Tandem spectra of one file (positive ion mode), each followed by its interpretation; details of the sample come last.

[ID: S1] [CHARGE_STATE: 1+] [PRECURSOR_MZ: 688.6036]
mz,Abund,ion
539.835,0.15,
225.221,0.23,C15H29O+
169.159,0.15,C11H21O+
165.163,0.24,C12H21+
151.149,0.46,C11H19+
137.133,0.42,C10H17+
127.112,0.16,C8H15O+
125.132,0.22,C9H17+
123.117,0.91,C9H15+
113.096,0.20,C7H13O+
111.117,0.45,C8H15+
109.101,1.00,C8H13+
97.101,0.61,C7H13+
95.085,0.51,C7H11+
Annotation: Ion formula probably C47H78NO2+. Observed at 71.5 min.

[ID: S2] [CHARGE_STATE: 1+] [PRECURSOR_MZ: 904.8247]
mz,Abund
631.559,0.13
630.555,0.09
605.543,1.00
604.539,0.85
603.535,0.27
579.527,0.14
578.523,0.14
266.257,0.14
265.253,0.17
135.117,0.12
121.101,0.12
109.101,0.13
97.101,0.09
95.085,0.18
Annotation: Composition C57H108NO6+; not identified further. What was isolated is the M+2 isotope of that ion. Observed at 71.5 min.

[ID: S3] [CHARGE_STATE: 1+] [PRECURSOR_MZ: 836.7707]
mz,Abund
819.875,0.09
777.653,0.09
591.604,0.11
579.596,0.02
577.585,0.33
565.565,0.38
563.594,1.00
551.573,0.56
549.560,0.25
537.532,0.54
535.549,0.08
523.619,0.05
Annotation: Composition C52H102NO6+; not identified further. A better scan would help confirm this. Observed at 71.0 min.

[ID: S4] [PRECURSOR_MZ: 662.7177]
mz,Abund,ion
662.719,1.00,C45H92NO+ (precursor)
644.688,0.01,
356.389,0.07,C23H50NO+
354.372,0.02,
340.358,0.10,C22H46NO+
338.374,0.01,
326.342,0.02,C21H44NO+
284.297,0.01,
123.117,0.01,C9H15+
111.117,0.01,C8H15+
109.101,0.01,C8H13+
105.896,0.01,
97.101,0.01,C7H13+
95.085,0.01,C7H11+
Annotation: Ion formula probably C45H92NO+. Observed at 71.2 min.
Candidates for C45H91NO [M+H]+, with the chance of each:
0.17 CCCCCCCCCCCCCCCCCCCCCCCNC(=O)CCCCCCCCCCCCCCCCCCCCC (in silico)
0.83 not listed

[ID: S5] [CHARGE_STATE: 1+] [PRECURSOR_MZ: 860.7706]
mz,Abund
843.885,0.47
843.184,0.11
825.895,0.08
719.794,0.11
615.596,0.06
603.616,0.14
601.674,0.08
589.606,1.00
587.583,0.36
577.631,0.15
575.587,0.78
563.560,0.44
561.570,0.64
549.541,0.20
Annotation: Ion formula probably C54H102NO6+. A better scan would help confirm this. Observed at 70.5 min.

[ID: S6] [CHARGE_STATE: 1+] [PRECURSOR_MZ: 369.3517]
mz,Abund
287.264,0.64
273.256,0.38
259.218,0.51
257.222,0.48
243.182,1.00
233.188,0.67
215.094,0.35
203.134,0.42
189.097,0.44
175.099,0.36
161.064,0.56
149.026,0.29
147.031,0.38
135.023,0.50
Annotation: Composition C27H45+; not identified further. A better scan would help confirm this. Much of the strong signal is not assigned to this ion. Observed at 71.4 min.

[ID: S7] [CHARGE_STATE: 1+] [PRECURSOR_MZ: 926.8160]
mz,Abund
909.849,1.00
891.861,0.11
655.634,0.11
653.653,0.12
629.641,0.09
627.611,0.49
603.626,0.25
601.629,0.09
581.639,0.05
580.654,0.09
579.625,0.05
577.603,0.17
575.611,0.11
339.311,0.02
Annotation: Ion formula probably C59H108NO6+. Observed at 71.1 min.

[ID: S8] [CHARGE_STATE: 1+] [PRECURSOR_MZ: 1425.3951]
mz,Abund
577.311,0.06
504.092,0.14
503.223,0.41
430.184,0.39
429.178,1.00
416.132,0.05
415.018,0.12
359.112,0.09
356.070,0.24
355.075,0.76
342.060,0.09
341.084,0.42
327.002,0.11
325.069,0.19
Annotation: Likely siloxane background ion. A better scan would help confirm this. Observed at 71.0 min.

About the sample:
Species: Homo sapiens
Mass spectrometer: LTQ Orbitrap Velos
This injection: material: primary lung fibroblasts; method: lipidomics LC-MS/MS, positive mode, HSS T3, LTQ Orbitrap Velos; treatment: mock infection (no virus); time: 48 h
Study: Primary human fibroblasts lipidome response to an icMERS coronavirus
